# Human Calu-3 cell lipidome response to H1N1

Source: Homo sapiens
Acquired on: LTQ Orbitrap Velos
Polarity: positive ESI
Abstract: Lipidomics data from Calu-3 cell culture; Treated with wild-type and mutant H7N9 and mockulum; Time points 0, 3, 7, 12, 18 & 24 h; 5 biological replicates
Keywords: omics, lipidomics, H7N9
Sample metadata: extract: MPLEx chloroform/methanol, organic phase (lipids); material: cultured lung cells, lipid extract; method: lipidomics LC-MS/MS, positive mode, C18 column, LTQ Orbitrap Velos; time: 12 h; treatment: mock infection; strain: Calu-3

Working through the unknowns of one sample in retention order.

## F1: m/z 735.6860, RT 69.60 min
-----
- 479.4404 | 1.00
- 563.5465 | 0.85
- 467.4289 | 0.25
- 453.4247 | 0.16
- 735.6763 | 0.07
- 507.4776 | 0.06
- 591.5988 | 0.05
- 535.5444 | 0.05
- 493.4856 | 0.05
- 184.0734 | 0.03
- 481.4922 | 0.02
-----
Best ion formula, uncertain: C47H91O5+. Much of the strong signal is not assigned to this ion.

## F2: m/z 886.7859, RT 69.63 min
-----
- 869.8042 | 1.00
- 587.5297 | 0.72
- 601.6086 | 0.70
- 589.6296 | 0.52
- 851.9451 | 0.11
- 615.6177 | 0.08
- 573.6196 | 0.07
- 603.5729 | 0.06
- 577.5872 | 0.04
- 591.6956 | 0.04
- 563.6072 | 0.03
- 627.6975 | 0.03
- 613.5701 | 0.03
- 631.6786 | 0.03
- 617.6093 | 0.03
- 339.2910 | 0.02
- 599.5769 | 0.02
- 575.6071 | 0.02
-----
Best ion formula, uncertain: C56H104NO6+.

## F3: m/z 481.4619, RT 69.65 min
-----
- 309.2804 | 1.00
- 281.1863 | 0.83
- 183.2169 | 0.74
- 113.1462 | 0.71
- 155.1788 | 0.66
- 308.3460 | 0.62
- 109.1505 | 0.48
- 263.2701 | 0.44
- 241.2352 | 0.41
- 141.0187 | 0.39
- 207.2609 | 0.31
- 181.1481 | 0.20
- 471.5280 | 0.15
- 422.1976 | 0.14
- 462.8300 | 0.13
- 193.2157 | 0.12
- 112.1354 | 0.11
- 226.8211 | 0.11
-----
By mass alone: 155.1788 C11H23+, 141.0187 C6H5O4+.

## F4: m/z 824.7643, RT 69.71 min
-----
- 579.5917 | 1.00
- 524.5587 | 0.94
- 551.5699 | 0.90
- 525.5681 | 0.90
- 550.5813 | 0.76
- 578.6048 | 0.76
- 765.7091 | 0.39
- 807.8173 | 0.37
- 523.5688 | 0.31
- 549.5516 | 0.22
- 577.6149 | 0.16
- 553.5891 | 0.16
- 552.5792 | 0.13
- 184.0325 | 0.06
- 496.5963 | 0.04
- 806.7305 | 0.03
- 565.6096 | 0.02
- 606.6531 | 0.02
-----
Best ion formula, uncertain: C51H100NO6+. What was isolated is the M+2 isotope of that ion.

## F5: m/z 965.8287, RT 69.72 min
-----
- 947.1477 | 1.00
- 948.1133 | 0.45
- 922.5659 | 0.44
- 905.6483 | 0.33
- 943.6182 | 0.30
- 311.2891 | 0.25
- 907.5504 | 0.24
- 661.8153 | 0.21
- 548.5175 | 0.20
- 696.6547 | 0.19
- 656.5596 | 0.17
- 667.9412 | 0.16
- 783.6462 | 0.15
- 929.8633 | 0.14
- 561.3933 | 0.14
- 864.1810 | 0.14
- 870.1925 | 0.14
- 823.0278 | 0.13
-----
Best ion formula, uncertain: C61H109N2O6+. This ion alone may not settle the call.

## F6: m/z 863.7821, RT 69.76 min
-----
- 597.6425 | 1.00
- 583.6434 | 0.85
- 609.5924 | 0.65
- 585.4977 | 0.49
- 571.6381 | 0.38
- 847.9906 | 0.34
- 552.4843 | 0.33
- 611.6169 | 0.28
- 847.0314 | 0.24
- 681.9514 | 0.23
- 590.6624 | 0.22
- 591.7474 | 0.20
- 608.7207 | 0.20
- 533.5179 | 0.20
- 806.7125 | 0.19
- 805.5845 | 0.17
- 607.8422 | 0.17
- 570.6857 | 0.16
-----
Best ion formula, uncertain: C53H103N2O6+. This ion alone may not settle the call.

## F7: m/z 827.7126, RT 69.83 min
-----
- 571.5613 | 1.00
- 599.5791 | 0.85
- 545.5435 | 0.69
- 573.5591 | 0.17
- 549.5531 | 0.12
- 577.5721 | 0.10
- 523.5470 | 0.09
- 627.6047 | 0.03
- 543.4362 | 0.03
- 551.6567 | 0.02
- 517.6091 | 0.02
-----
Composition C51H96NaO6+; not identified further. This ion alone may not settle the call.

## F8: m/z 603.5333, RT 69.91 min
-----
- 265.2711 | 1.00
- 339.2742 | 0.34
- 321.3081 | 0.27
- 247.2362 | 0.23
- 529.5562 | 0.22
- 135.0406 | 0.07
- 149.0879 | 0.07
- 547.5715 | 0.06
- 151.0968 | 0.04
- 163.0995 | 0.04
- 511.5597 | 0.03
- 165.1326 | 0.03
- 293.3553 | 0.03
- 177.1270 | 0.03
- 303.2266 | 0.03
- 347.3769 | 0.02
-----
Composition C39H71O4+; not identified further. A better scan would help confirm this.
